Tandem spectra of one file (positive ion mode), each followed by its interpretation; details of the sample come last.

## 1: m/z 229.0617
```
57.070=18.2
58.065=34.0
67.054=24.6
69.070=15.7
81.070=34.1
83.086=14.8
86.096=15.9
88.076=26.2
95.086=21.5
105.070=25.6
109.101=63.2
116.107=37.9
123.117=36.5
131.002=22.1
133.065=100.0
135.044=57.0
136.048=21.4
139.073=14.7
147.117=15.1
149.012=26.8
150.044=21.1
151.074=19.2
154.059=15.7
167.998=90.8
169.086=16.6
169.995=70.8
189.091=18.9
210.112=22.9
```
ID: By mass alone: 109.101 C8H13+, 105.070 C8H9+, 95.086 C7H11+, 81.070 C6H9+, 67.054 C5H7+. Formula: undetermined. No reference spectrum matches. It comes off at 2.5 min.

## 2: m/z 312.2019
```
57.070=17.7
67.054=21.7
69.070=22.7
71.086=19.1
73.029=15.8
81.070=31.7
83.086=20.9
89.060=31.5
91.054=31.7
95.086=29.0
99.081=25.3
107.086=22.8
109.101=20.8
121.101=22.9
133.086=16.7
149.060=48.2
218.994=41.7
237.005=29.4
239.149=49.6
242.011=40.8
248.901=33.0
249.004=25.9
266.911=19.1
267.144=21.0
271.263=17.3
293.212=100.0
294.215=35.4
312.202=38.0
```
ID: Mass differences fit C2H7N to 267.144. By mass alone: 99.081 C6H11O+, 95.086 C7H11+, 91.054 C7H7+, 89.060 C4H9O2+, 81.070 C6H9+. Possible markers: 91.054 (benzyl or tropylium), 89.060 (polyethylene glycol unit). Formula: undetermined. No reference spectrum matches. It comes off at 2.0 min.

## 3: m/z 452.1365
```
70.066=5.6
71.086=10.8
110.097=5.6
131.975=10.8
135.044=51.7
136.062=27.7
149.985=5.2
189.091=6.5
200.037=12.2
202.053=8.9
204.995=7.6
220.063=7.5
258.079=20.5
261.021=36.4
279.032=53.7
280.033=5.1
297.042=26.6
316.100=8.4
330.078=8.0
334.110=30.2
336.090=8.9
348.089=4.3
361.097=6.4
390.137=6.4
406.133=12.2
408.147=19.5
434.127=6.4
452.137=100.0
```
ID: Mass differences fit H2O to 434.127, CO2 to 408.147. By mass alone: 136.062 C5H6N5+, 110.097 C7H12N+, 71.086 C5H11+, 70.066 C4H8N+. Possible markers: 136.062 (protonated adenine). Formula: undetermined. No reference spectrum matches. It comes off at 2.3 min.

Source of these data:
Species: Alternaria
Acquired on: Q Exactive
Extract: ethyl acetate
Material: fungal culture extract
Time: 3 weeks
Method: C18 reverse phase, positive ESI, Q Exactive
Title: Chemical and Genetic Fungal Diversity
